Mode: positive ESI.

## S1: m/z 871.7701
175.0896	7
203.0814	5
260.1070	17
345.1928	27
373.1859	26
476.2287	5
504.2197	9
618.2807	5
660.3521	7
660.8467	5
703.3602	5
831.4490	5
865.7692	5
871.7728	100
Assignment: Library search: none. No formula scored well. RT = 5.5 min

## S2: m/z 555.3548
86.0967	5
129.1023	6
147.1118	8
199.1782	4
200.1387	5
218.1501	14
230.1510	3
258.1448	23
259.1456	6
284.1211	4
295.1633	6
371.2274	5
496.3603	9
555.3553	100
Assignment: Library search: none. No formula scored well. By mass alone: 147.1118 C6H15N2O2+, 129.1023 C6H13N2O+, 86.0967 C5H12N+. RT = 3.7 min

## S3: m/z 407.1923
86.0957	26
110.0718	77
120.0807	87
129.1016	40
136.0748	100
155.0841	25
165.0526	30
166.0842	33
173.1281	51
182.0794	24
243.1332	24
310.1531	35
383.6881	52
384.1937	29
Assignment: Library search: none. No formula scored well. By mass alone: 173.1281 C8H17N2O2+, 120.0807 C8H10N+, 86.0957 C5H12N+. RT = 3.8 min

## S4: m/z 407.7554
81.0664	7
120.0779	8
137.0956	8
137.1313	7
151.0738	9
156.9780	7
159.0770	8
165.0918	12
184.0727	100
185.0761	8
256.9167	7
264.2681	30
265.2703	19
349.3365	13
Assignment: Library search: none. No formula scored well. By mass alone: 137.1313 C10H17+, 137.0956 C9H13O+. RT = 9.3 min

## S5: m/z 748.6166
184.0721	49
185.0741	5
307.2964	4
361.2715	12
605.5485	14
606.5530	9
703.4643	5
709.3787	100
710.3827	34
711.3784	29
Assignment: The ion is C42H87NO7P+. Much of the strong signal is not assigned to this ion. RT = 11.7 min

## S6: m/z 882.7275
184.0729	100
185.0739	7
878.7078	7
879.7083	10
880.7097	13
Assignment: Tentative composition C52H101NO7P+. Estimated probability 0.66. RT = 10.9 min

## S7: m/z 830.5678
146.9802	6
184.0730	100
185.0759	10
647.5007	13
648.5070	5
771.4883	11
772.5014	12	C45H73O8P+•
828.6810	5
830.5674	26	precursor
Assignment: Ion C48H81NO8P+, likely [M+H]+ of C48H80NO8P; structure open. Estimated probability 0.82. RT = 12.7 min

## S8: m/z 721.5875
184.0731	100
185.0773	6
361.2720	23	C23H37O3+
364.2582	6
542.4902	23	C36H64NO2+
577.5177	6
578.5190	5
666.4836	19
Assignment: Tentatively the lipid PC O-31:1 (C39H78NO7P, [M+NH4]+). Estimated probability 0.53. RT = 10.0 min

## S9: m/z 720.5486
137.1342	5
146.9820	5
149.1327	6	C11H17+
184.0727	100
185.0750	8
193.0837	8
221.1154	6
269.2335	7
287.2216	4	C16H31O4+
361.2730	34	C23H37O3+
364.2594	12	C18H39NO4P+
557.5235	6
577.5130	6
583.5058	5
Assignment: Tentatively the lipid PC 31:0 (C39H78NO8P, [M+H]+). Estimated probability 0.67. RT = 11.9 min

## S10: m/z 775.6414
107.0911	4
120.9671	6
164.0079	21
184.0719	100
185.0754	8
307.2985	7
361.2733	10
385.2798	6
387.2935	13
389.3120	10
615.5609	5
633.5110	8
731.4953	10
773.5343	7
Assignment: Likely the lipid PC O-36:1 (C44H88NO7P, [M+H]+). The selected precursor is its M+1 isotope peak. Estimated probability 0.82. RT = 11.8 min

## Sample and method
Sample origin: Homo sapiens
Instrument: maXis
Extract: ethyl acetate and methanol
Material: sputum
Method: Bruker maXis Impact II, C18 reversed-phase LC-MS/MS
Clinical group: cystic fibrosis
Project: Longitudinal CF Sputum Samples
